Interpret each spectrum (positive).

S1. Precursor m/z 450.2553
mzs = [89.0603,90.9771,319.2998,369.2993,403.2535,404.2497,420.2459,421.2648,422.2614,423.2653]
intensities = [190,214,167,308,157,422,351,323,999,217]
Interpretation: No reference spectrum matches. Formula: undetermined. Mass differences fit CO to 422.2614, CH2O to 420.2459. Small ions: 89.0603 C4H9O2+. Often a marker: 89.0603 (polyethylene glycol unit); isomers are possible. RT 2391 s.

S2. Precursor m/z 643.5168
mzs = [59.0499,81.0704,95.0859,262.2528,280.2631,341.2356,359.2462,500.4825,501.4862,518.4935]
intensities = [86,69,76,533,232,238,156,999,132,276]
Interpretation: Ion formula C36H72N2O5P+; adduct and structure open. RT 2391 s.

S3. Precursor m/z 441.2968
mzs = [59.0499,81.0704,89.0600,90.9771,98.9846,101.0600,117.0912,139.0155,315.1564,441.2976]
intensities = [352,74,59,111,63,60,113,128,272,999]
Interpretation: [M+Na]+ of C26H42O4; a weak lead is Diisononyl phthalate, CC(C)CCCCCCOC(=O)c1ccccc1C(=O)OCCCCCCC(C)C or something close to it. RT 2392 s.
Candidates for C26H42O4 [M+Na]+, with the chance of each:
- 0.56 Diisononyl phthalate, CC(C)CCCCCCOC(=O)c1ccccc1C(=O)OCCCCCCC(C)C
- 0.08 Dinonyl phthalate, CCCCCCCCCOC(=O)c1ccccc1C(=O)OCCCCCCCCC
- 0.07 Bis(3,5,5-trimethylhexyl) phthalate, CC(CCOC(=O)c1ccccc1C(=O)OCCC(C)CC(C)(C)C)CC(C)(C)C
- 0.29 other
Annotated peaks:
- 59.0499: C3H7O+
- 81.0704: C6H9+
- 101.0600: C5H9O2+
- 117.0912: C6H13O2+
- 441.2976: precursor

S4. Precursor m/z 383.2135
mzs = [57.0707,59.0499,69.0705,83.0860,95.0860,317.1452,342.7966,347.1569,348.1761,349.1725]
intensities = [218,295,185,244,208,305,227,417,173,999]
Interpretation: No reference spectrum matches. Formula: undetermined. Small ions: 95.0860 C7H11+, 83.0860 C6H11+, 69.0705 C5H9+. RT 2392 s.

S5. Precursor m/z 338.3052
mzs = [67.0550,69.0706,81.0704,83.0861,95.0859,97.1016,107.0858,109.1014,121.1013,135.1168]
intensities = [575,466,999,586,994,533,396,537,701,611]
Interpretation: Probably FA 20:3 methyl ester, C21H36O2, as [M+NH4]+. RT 2392 s.
Annotated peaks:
- 67.0550: C5H7+
- 69.0706: C5H9+
- 81.0704: C6H9+
- 83.0861: C6H11+
- 95.0859: C7H11+
- 97.1016: C7H13+
- 107.0858: C8H11+
- 109.1014: C8H13+
- 121.1013: C9H13+
- 135.1168: C10H15+

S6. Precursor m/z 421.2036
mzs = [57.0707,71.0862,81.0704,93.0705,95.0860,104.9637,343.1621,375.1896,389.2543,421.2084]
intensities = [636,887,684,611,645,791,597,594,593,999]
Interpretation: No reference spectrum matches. Formula: undetermined. Small ions: 95.0860 C7H11+, 93.0705 C7H9+, 81.0704 C6H9+, 71.0862 C5H11+. RT 2393 s.

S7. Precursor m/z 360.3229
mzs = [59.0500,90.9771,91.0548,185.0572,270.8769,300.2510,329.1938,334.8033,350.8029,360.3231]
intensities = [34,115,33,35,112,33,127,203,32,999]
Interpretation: Ion formula C22H43NNaO+; adduct and structure open. This ion alone may not settle the call. RT 2394 s.

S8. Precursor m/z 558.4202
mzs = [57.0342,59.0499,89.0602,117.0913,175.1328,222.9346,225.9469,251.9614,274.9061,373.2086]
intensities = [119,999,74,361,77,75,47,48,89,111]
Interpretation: [M+NH4]+ of C27H56O10; best candidate, uncertain: PPG (9), CC(O)COC(C)COC(C)COC(C)COC(C)COC(C)COC(C)COC(C)COC(C)CO. Likely class: Organooxygen compounds. RT 2394 s.
Candidates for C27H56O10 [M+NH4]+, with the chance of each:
- 0.56 PPG (9), CC(O)COC(C)COC(C)COC(C)COC(C)COC(C)COC(C)COC(C)COC(C)CO
- 0.44 other
Annotated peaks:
- 57.0342: C3H5O+
- 59.0499: C3H7O+
- 89.0602: C4H9O2+
- 117.0913: C6H13O2+
- 175.1328: C9H19O3+
- 373.2086: C15H33O10+ loss of C12H27N

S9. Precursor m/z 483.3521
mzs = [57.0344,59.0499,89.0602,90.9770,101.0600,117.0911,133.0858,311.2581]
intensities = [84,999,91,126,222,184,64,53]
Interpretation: [M+H]+ of C24H50O9; probably PPG (8), CC(O)COC(C)COC(C)COC(C)COC(C)COC(C)COC(C)COC(C)CO or a near isomer. Likely class: Organooxygen compounds. RT 2395 s.
Candidates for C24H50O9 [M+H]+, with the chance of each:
- 0.23 PPG (8), CC(O)COC(C)COC(C)COC(C)COC(C)COC(C)COC(C)COC(C)CO
- 0.13 CC(O)COC(C)COC(C)COC(C)COCC(C)OCC(C)OCC(C)OCC(C)O
- 0.64 other
Annotated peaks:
- 57.0344: C3H5O+
- 59.0499: C3H7O+
- 89.0602: C4H9O2+
- 101.0600: C5H9O2+
- 117.0911: C6H13O2+
- 133.0858: C6H13O3+

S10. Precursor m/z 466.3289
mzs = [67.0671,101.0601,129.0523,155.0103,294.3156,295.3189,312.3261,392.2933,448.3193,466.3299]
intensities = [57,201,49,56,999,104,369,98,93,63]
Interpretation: Likely formula C23H48NO6P ([M+H]+, ion C23H49NO6P+). Likely class: Glycerophospholipids. RT 2396 s.
Annotated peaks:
- 101.0601: C5H9O2+
- 155.0103: C3H8O5P+
- 294.3156: C20H40N+ loss of C3H9O6P
- 312.3261: C20H42NO+ loss of C3H7O5P
- 392.2933: C20H43NO4P+ loss of C3H6O2
- 448.3193: C23H47NO5P+ loss of H2O
- 466.3299: precursor

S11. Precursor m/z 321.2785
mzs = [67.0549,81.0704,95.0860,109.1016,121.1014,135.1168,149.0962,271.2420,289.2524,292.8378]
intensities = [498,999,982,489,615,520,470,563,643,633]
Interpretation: Likely formula C21H36O2 ([M+H]+, ion C21H37O2+). Likely class: Fatty Acyls. RT 2397 s.
Annotated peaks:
- 67.0549: C5H7+
- 81.0704: C6H9+
- 95.0860: C7H11+
- 109.1016: C8H13+
- 121.1014: C9H13+
- 135.1168: C10H15+ loss of C11H22O2
- 149.0962: C10H13O+ loss of C11H24O
- 271.2420: C20H31+ loss of CH6O2

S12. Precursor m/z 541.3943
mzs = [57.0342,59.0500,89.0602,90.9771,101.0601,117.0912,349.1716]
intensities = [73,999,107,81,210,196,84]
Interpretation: [M+H]+ of C27H56O10; best candidate, uncertain: PPG (9), CC(O)COC(C)COC(C)COC(C)COC(C)COC(C)COC(C)COC(C)COC(C)CO. Likely class: Organooxygen compounds. RT 2397 s.
Candidates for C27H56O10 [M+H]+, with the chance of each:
- 0.63 PPG (9), CC(O)COC(C)COC(C)COC(C)COC(C)COC(C)COC(C)COC(C)COC(C)CO
- 0.37 other
Annotated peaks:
- 57.0342: C3H5O+
- 59.0500: C3H7O+
- 89.0602: C4H9O2+
- 101.0601: C5H9O2+
- 117.0912: C6H13O2+

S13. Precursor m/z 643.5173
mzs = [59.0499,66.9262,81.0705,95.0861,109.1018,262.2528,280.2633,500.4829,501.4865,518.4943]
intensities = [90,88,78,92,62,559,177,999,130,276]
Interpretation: [M+H]+ of C36H71N2O5P; a weak lead is CCCCCCCCCC=CCCC=CC(O)C(COP(=O)(O)CCN)NC(=O)CCCCCCCCCCCCCCC or something close to it. Likely class: Sphingolipids. RT 2397 s.
Candidates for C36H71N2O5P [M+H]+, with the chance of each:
- 0.38 CCCCCCCCCC=CCCC=CC(O)C(COP(=O)(O)CCN)NC(=O)CCCCCCCCCCCCCCC
- 0.62 other
Annotated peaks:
- 59.0499: C3H7O+
- 81.0705: C6H9+
- 95.0861: C7H11+
- 109.1018: C8H13+
- 262.2528: C18H32N+
- 500.4829: C34H62NO+ loss of C2H10NO4P
- 518.4943: C34H64NO2+ loss of C2H8NO3P

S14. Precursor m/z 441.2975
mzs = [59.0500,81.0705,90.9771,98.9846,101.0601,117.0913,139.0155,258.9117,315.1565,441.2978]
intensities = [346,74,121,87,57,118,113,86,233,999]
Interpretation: [M+Na]+ of C26H42O4; a weak lead is Diisononyl phthalate, CC(C)CCCCCCOC(=O)c1ccccc1C(=O)OCCCCCCC(C)C or something close to it. RT 2397 s.
Candidates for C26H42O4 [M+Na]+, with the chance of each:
- 0.55 Diisononyl phthalate, CC(C)CCCCCCOC(=O)c1ccccc1C(=O)OCCCCCCC(C)C
- 0.08 Dinonyl phthalate, CCCCCCCCCOC(=O)c1ccccc1C(=O)OCCCCCCCCC
- 0.07 Bis(3,5,5-trimethylhexyl) phthalate, CC(CCOC(=O)c1ccccc1C(=O)OCCC(C)CC(C)(C)C)CC(C)(C)C
- 0.30 other
Annotated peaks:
- 59.0500: C3H7O+
- 81.0705: C6H9+
- 101.0601: C5H9O2+
- 117.0913: C6H13O2+
- 441.2978: precursor

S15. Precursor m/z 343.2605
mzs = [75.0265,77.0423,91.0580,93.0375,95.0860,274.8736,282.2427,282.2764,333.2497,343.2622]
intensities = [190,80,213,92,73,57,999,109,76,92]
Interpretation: Tentative composition C18H35N2O4+. A better scan would help confirm this. RT 2398 s.
Annotated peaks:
- 95.0860: C7H11+
- 282.2427: C17H32NO2+ loss of CH3NO2
- 343.2622: precursor

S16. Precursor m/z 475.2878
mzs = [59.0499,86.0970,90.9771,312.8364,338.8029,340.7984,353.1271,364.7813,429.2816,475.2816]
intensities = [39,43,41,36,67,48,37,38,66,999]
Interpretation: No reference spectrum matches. Formula: undetermined. Small ions: 86.0970 C5H12N+. Often a marker: 86.0970 (leucine or isoleucine immonium); isomers are possible. RT 2398 s.

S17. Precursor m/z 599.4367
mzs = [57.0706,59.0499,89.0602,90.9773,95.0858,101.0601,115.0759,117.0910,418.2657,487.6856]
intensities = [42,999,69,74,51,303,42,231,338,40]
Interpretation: [M+H]+ of C30H62O11; a weak lead is CC(O)COC(C)COC(C)COC(C)COC(C)COCC(C)OCC(C)OCC(C)OCC(C)OCC(C)O or something close to it. Likely class: Organooxygen compounds. RT 2398 s.
Candidates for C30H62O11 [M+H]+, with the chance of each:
- 0.30 PPG (10), CC(O)COC(C)COC(C)COC(C)COC(C)COC(C)COC(C)COC(C)COC(C)COC(C)CO
- 0.13 CC(O)COC(C)COC(C)COC(C)COC(C)COCC(C)OCC(C)OCC(C)OCC(C)OCC(C)O
- 0.57 other
Annotated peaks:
- 57.0706: C4H9+
- 59.0499: C3H7O+
- 89.0602: C4H9O2+
- 95.0858: C7H11+
- 101.0601: C5H9O2+
- 115.0759: C6H11O2+
- 117.0910: C6H13O2+

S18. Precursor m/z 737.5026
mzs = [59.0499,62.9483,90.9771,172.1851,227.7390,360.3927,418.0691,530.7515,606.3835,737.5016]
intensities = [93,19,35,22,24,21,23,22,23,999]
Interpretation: Tentative composition C36H74NaO13+. A better scan would help confirm this. RT 2399 s.

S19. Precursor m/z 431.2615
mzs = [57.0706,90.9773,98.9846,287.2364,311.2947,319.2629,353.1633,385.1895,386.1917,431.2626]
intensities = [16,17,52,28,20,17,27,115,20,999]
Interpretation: Ion formula C20H40NaO8+; adduct and structure open. This ion alone may not settle the call. RT 2399 s.

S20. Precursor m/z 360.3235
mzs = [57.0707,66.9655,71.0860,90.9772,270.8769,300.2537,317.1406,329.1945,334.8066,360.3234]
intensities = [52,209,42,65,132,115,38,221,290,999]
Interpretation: Ion formula C22H43NNaO+; adduct and structure open. This ion alone may not settle the call. RT 2400 s.

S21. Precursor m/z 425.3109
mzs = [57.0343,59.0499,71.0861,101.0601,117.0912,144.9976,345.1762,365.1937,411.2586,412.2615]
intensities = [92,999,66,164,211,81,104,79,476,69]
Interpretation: [M+H]+ of C21H44O8; probably PPG (7), CC(O)COC(C)COC(C)COC(C)COC(C)COC(C)COC(C)CO or a near isomer. Likely class: Organooxygen compounds. RT 2400 s.
Candidates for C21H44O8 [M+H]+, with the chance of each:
- 0.33 PPG (7), CC(O)COC(C)COC(C)COC(C)COC(C)COC(C)COC(C)CO
- 0.06 CC(O)COCC(C)OCC(C)OCC(C)OCC(C)OCC(C)OCC(C)O
- 0.61 other
Annotated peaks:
- 57.0343: C3H5O+
- 59.0499: C3H7O+
- 71.0861: C5H11+
- 101.0601: C5H9O2+
- 117.0912: C6H13O2+
- 144.9976: CH5O8+

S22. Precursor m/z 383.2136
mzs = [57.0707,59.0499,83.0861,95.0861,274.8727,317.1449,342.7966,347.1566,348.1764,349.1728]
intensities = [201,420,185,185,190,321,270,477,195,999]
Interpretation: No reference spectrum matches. Formula: undetermined. Small ions: 95.0861 C7H11+, 83.0861 C6H11+. RT 2401 s.

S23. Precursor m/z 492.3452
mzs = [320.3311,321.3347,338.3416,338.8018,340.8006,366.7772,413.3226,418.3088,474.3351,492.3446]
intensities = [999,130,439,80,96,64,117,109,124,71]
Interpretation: Ion formula C25H51NO6P+; adduct and structure open. RT 2402 s.

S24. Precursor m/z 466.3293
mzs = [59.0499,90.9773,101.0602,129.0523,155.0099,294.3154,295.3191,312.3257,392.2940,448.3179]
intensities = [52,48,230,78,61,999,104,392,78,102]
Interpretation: Ion formula C23H49NO6P+; adduct and structure open. RT 2402 s.

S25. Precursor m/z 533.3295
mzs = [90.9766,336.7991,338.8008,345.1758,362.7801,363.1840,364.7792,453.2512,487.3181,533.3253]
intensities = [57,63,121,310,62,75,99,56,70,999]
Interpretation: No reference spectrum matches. Formula: undetermined. RT 2402 s.

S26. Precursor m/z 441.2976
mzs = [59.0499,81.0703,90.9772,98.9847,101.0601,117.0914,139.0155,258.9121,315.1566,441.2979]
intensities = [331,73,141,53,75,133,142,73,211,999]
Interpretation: [M+Na]+ of C26H42O4; a weak lead is Diisononyl phthalate, CC(C)CCCCCCOC(=O)c1ccccc1C(=O)OCCCCCCC(C)C or something close to it. RT 2403 s.
Candidates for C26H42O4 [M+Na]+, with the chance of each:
- 0.55 Diisononyl phthalate, CC(C)CCCCCCOC(=O)c1ccccc1C(=O)OCCCCCCC(C)C
- 0.08 Dinonyl phthalate, CCCCCCCCCOC(=O)c1ccccc1C(=O)OCCCCCCCCC
- 0.07 Bis(3,5,5-trimethylhexyl) phthalate, CC(CCOC(=O)c1ccccc1C(=O)OCCC(C)CC(C)(C)C)CC(C)(C)C
- 0.30 other
Annotated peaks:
- 59.0499: C3H7O+
- 81.0703: C6H9+
- 101.0601: C5H9O2+
- 117.0914: C6H13O2+
- 441.2979: precursor

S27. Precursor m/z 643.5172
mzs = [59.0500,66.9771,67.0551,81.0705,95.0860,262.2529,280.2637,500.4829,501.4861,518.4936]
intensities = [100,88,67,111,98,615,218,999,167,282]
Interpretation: [M+H]+ of C36H71N2O5P; a weak lead is CCCCCCCCCC=CCCC=CC(O)C(COP(=O)(O)CCN)NC(=O)CCCCCCCCCCCCCCC or something close to it. Likely class: Sphingolipids. RT 2403 s.
Candidates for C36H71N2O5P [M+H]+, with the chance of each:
- 0.38 CCCCCCCCCC=CCCC=CC(O)C(COP(=O)(O)CCN)NC(=O)CCCCCCCCCCCCCCC
- 0.62 other
Annotated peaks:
- 59.0500: C3H7O+
- 67.0551: C5H7+
- 81.0705: C6H9+
- 95.0860: C7H11+
- 262.2529: C18H32N+
- 280.2637: C18H34NO+
- 500.4829: C34H62NO+ loss of C2H10NO4P
- 518.4936: C34H64NO2+ loss of C2H8NO3P

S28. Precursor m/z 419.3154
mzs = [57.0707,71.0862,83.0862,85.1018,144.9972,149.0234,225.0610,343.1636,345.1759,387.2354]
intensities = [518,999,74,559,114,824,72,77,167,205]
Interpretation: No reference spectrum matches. Ranked ion formulas (unconfirmed): C26H43O4+ 0.75. Under C26H43O4+: peaks explained: 149.0234 C8H5O3+, 85.1018 C6H13+, 83.0862 C6H11+, 71.0862 C5H11+, 57.0707 C4H9+. RT 2403 s.

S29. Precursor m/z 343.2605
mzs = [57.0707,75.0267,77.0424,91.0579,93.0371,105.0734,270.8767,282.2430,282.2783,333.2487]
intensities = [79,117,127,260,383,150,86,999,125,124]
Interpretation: Tentative composition C18H35N2O4+. RT 2403 s.

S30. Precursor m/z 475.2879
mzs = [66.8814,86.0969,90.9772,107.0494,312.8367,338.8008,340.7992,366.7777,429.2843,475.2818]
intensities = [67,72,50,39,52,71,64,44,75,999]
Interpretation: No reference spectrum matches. Formula: undetermined. Mass differences fit CH2O2 to 429.2843. Small ions: 107.0494 C7H7O+, 86.0969 C5H12N+. Often a marker: 86.0969 (leucine or isoleucine immonium); isomers are possible. RT 2404 s.

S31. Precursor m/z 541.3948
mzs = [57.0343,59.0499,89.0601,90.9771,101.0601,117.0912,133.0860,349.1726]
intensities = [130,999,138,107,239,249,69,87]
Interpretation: [M+H]+ of C27H56O10; best candidate, uncertain: PPG (9), CC(O)COC(C)COC(C)COC(C)COC(C)COC(C)COC(C)COC(C)COC(C)CO. Likely class: Organooxygen compounds. RT 2404 s.
Candidates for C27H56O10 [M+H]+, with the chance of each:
- 0.62 PPG (9), CC(O)COC(C)COC(C)COC(C)COC(C)COC(C)COC(C)COC(C)COC(C)CO
- 0.38 other
Annotated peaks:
- 57.0343: C3H5O+
- 59.0499: C3H7O+
- 89.0601: C4H9O2+
- 101.0601: C5H9O2+
- 117.0912: C6H13O2+
- 133.0860: C6H13O3+

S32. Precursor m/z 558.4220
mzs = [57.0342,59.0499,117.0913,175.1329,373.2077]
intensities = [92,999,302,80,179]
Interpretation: [M+NH4]+ of C27H56O10; best candidate, uncertain: PPG (9), CC(O)COC(C)COC(C)COC(C)COC(C)COC(C)COC(C)COC(C)COC(C)CO. Likely class: Organooxygen compounds. RT 2404 s.
Candidates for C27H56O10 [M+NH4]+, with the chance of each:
- 0.57 PPG (9), CC(O)COC(C)COC(C)COC(C)COC(C)COC(C)COC(C)COC(C)COC(C)CO
- 0.43 other
Annotated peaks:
- 57.0342: C3H5O+
- 59.0499: C3H7O+
- 117.0913: C6H13O2+
- 175.1329: C9H19O3+
- 373.2077: C15H33O10+ loss of C12H27N

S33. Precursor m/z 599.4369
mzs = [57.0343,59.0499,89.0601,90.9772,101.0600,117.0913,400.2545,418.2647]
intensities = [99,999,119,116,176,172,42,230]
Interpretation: [M+H]+ of C30H62O11; a weak lead is CC(O)COC(C)COC(C)COC(C)COC(C)COCC(C)OCC(C)OCC(C)OCC(C)OCC(C)O or something close to it. Likely class: Organooxygen compounds. RT 2405 s.
Candidates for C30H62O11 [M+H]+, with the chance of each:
- 0.30 PPG (10), CC(O)COC(C)COC(C)COC(C)COC(C)COC(C)COC(C)COC(C)COC(C)COC(C)CO
- 0.13 CC(O)COC(C)COC(C)COC(C)COC(C)COCC(C)OCC(C)OCC(C)OCC(C)OCC(C)O
- 0.57 other
Annotated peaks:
- 57.0343: C3H5O+
- 59.0499: C3H7O+
- 89.0601: C4H9O2+
- 101.0600: C5H9O2+
- 117.0913: C6H13O2+

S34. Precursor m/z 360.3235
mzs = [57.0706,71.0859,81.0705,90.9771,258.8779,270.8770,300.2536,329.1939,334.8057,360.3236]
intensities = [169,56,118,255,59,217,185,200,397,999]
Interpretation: Ion formula C22H43NNaO+; adduct and structure open. This ion alone may not settle the call. RT 2406 s.

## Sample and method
Organism: Bathymodiolus gladius
Instrument: Q Exactive
Preparation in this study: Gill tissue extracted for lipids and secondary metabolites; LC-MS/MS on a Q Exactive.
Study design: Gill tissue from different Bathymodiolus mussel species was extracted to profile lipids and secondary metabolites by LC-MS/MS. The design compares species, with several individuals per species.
Material: gill tissue
Dataset: Bathymodiolus comp
Tags: metabolomics
